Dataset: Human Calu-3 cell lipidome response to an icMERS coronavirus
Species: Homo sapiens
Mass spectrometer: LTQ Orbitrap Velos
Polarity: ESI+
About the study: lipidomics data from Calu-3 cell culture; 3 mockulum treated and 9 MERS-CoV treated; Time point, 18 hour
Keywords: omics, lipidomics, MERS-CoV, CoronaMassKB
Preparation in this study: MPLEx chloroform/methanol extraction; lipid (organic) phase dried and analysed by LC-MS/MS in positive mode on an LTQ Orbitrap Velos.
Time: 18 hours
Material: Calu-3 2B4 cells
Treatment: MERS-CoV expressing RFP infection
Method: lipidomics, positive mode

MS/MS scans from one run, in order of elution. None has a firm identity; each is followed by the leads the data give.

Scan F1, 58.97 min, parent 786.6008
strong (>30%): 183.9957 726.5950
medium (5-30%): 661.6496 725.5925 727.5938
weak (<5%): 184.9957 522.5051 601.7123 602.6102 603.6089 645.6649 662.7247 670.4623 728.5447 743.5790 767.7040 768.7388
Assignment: Best ion formula, uncertain: C44H85NO8P+. A better scan would help confirm this.

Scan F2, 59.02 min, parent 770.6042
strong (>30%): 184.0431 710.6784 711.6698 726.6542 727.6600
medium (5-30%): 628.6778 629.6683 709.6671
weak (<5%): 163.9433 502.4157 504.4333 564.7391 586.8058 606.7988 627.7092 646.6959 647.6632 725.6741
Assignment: Best ion formula, uncertain: C44H85NO7P+. Some main peaks are unassigned, so the spectrum may be mixed.

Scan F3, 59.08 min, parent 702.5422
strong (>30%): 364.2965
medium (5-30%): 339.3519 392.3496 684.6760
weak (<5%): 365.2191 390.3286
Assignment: Likely formula C39H76NO7P ([M+H]+, ion C39H77NO7P+). Likely class: Glycerophospholipids. A better scan would help confirm this. (p = 0.92).
Annotated peaks: 364.2965 C19H43NO3P+

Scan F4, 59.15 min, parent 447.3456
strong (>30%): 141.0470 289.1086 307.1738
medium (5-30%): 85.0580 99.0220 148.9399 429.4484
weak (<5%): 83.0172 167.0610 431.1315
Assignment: Best ion formula, uncertain: C28H47O4+. A better scan would help confirm this. Some main peaks are unassigned, so the spectrum may be mixed.

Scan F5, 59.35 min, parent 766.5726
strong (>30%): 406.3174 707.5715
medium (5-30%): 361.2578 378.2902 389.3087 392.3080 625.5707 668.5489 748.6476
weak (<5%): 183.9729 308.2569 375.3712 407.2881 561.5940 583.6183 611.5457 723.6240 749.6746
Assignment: Ion formula C44H81NO7P+; adduct and structure open. A better scan would help confirm this.

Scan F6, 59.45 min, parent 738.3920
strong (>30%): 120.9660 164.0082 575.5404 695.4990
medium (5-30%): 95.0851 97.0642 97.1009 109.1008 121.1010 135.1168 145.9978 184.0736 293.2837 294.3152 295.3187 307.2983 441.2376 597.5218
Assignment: By mass alone: 135.1168 C10H15+, 121.1010 C9H13+, 109.1008 C8H13+, 97.1009 C7H13+, 95.0851 C7H11+. No confident formula. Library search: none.

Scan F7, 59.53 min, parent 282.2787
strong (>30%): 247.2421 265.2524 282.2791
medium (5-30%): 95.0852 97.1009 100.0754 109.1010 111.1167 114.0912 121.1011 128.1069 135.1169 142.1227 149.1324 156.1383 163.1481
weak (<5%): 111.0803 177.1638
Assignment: Tentatively the lipid FA 18:1 amide (C18H35NO, [M+H]+). (p = 0.61).
Annotated peaks: 282.2791 precursor | 265.2524 C18H33O+ (NH3 lost) | 247.2421 C18H31+ (H2O + NH3 lost) | 156.1383 C9H18NO+ | 149.1324 C11H17+ | 142.1227 C8H16NO+ | 135.1169 C10H15+ | 128.1069 C7H14NO+ | 121.1011 C9H13+ | 114.0912 C6H12NO+ | 111.1167 C8H15+ | 111.0803 C7H11O+ | 109.1010 C8H13+ | 100.0754 C5H10NO+ | 97.1009 C7H13+ | 95.0852 C7H11+

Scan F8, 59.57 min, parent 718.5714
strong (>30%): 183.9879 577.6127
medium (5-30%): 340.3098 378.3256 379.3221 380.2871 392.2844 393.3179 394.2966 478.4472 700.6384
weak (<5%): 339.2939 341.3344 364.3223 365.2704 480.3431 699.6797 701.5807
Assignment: Best ion formula, uncertain: C40H81NO7P+. A better scan would help confirm this.

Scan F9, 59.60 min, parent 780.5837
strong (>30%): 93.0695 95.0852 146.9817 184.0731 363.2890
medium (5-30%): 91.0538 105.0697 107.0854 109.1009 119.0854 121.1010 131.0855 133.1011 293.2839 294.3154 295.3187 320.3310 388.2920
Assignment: By mass alone: 133.1011 C10H13+, 131.0855 C10H11+, 121.1010 C9H13+, 119.0854 C9H11+, 109.1009 C8H13+, 107.0854 C8H11+, 105.0697 C8H9+, 95.0852 C7H11+, 93.0695 C7H9+, 91.0538 C7H7+. No confident formula. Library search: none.

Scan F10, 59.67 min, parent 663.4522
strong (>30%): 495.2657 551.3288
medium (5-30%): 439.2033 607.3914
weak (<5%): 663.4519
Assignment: [M+H]+ of C42H63O4P; probably Tris(2,4-di-tert-butylphenyl)phosphate, CC(C)(C)c1ccc(OP(=O)(Oc2ccc(C(C)(C)C)cc2C(C)(C)C)Oc2ccc(C(C)(C)C)cc2C(C)(C)C)c(C(C)(C)C)c1 or a near isomer. Likely class: Organic phosphoric acids and derivatives. (p = 0.75).
Candidates for C42H63O4P [M+H]+, with the chance of each: Tris(2,4-di-tert-butylphenyl)phosphate, CC(C)(C)c1ccc(OP(=O)(Oc2ccc(C(C)(C)C)cc2C(C)(C)C)Oc2ccc(C(C)(C)C)cc2C(C)(C)C)c(C(C)(C)C)c1 0.40 | tris(3,5-ditert-butylphenyl) phosphate, CC(C)(C)c1cc(OP(=O)(Oc2cc(C(C)(C)C)cc(C(C)(C)C)c2)Oc2cc(C(C)(C)C)cc(C(C)(C)C)c2)cc(C(C)(C)C)c1 0.04 | other 0.56
Annotated peaks: 663.4519 precursor | 607.3914 C38H56O4P+ (C4H8 lost) | 551.3288 C34H48O4P+ | 495.2657 C30H40O4P+ | 439.2033 C26H32O4P+

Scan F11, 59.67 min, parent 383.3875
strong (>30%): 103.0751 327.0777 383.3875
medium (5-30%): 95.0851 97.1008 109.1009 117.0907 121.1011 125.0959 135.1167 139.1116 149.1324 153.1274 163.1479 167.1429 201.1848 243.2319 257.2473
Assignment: Likely formula C25H50O2 ([M+H]+, ion C25H51O2+). Likely class: Fatty Acyls. (p = 0.87).
Candidates for C25H50O2 [M+H]+, with the chance of each: Methyl tetracosanoate, CCCCCCCCCCCCCCCCCCCCCCCC(=O)OC 0.38 | other 0.62
Annotated peaks: 383.3875 precursor | 257.2473 C16H33O2+ | 243.2319 C15H31O2+ | 201.1848 C12H25O2+ | 167.1429 C11H19O+ | 163.1479 C12H19+ | 153.1274 C10H17O+ | 149.1324 C11H17+ | 139.1116 C9H15O+ | 135.1167 C10H15+ | 125.0959 C8H13O+ | 121.1011 C9H13+ | 117.0907 C6H13O2+ | 109.1009 C8H13+ | 103.0751 C5H11O2+ | 97.1008 C7H13+ | 95.0851 C7H11+

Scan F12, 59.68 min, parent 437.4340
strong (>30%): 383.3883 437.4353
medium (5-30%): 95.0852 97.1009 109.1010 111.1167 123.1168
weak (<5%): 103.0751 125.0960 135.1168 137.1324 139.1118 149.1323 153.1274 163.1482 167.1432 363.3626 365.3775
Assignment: Tentative formulas, best first: C29H57O2+ (score 0.87, explains 100%). If C29H57O2+: assigned ions: 383.3883 C25H51O2+, 365.3775 C25H49O+, 363.3626 C25H47O+, 153.1274 C10H17O+, 149.1323 C11H17+, 139.1118 C9H15O+, 137.1324 C10H17+, 135.1168 C10H15+, 123.1168 C9H15+, 111.1167 C8H15+, 109.1010 C8H13+, 97.1009 C7H13+, 95.0852 C7H11+. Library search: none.

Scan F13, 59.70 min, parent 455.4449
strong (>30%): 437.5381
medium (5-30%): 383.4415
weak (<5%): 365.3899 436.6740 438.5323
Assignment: Best ion formula, uncertain: C29H59O3+. A better scan would help confirm this. Some main peaks are unassigned, so the spectrum may be mixed.

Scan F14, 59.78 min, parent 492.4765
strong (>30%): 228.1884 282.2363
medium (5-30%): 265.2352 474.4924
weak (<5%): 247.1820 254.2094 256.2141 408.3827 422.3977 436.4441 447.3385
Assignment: Ion formula C32H62NO2+; adduct and structure open. A better scan would help confirm this. Some main peaks are unassigned, so the spectrum may be mixed.

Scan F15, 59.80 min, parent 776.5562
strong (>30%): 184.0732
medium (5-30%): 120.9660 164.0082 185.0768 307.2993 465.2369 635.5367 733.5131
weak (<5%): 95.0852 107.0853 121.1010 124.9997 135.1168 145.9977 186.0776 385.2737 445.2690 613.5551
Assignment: Best ion formula, uncertain: C43H80NNaO7P+. (p = 0.54).
Annotated peaks: 733.5131 C41H75NaO7P+ (C2H5N lost) | 635.5367 C41H72NaO3+ | 465.2369 C23H39NaO6P+ | 307.2993 C21H39O+ | 164.0082 C2H8NNaO4P+

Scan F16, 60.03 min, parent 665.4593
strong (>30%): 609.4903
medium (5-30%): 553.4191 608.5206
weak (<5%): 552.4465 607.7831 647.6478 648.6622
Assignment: Best ion formula, uncertain: C42H64O4P+. What was isolated is the M+2 isotope of that ion.

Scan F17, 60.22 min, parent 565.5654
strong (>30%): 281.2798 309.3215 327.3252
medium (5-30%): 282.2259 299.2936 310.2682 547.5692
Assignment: Ion formula C36H73N2O2+; adduct and structure open. A better scan would help confirm this. Some main peaks are unassigned, so the spectrum may be mixed.

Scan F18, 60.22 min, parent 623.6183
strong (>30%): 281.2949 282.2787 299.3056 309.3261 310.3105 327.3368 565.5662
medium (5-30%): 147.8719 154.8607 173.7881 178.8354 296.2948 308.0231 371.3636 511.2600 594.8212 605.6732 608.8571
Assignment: Best ion formula, uncertain: C38H79N4O2+. A better scan would help confirm this. (p = 0.72).
Candidates for C38H78N4O2 [M+H]+, with the chance of each: CCCCCCCCCCCCCCCC(=O)NCCNCCNCCNC(=O)CCCCCCCCCCCCCCC 0.27 | other 0.73
Annotated peaks: 565.5662 C36H73N2O2+ (C2H6N2 lost) | 371.3636 C22H47N2O2+ | 327.3368 C20H43N2O+ | 310.3105 C20H40NO+ | 309.3261 C20H41N2+ | 299.3056 C18H39N2O+ | 296.2948 C19H38NO+ | 282.2787 C18H36NO+ | 281.2949 C18H37N2+

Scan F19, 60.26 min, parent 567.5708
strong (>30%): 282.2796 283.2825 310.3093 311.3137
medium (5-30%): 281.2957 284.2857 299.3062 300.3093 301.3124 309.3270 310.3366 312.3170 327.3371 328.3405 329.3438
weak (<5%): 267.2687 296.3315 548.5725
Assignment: Ion formula C36H73N2O2+; adduct and structure open. What was isolated is the M+2 isotope of that ion.

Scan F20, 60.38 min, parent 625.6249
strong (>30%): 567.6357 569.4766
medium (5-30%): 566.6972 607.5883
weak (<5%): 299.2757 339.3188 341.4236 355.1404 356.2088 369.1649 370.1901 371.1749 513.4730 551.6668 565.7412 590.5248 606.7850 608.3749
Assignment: Likely inorganic or metal-containing ion. A better scan would help confirm this. (p = 0.78)

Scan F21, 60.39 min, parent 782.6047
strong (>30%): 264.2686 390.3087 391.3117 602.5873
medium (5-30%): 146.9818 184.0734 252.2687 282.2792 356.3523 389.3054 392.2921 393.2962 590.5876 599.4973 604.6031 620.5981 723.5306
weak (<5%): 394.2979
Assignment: Tentatively the lipid PE 40:2 (C45H86NO8P, [M+H-H2O]+). A better scan would help confirm this. (p = 0.66).
Annotated peaks: 723.5306 C42H76O7P+ (C3H9N lost) | 620.5981 C40H78NO3+ | 604.6031 C40H78NO2+ | 602.5873 C40H76NO2+ | 590.5876 C39H76NO2+ | 392.2921 C20H43NO4P+ | 389.3054 C25H41O3+ | 356.3523 C22H46NO2+ | 282.2792 C18H36NO+ | 264.2686 C18H34N+ | 252.2687 C17H34N+ | 184.0734 C5H15NO4P+

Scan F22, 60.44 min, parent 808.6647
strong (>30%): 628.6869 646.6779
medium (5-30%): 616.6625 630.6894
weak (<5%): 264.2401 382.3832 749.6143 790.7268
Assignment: Ion formula C48H90NO8+; adduct and structure open. Likely class: Sphingolipids. A better scan would help confirm this. (p = 0.98)

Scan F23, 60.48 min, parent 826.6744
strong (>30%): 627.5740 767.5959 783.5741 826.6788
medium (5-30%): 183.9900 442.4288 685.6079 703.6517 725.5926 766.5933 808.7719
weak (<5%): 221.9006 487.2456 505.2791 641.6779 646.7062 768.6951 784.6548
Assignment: Best ion formula, uncertain: C48H92NO9+. A better scan would help confirm this.

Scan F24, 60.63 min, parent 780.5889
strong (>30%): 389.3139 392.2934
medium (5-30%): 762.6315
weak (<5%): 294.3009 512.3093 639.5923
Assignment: Best ion formula, uncertain: C45H83NO7P+.

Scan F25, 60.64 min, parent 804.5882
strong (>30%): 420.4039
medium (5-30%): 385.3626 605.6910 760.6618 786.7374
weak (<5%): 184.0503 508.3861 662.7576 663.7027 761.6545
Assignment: Ion formula C47H83NO7P+; adduct and structure open. A better scan would help confirm this. Some main peaks are unassigned, so the spectrum may be mixed.
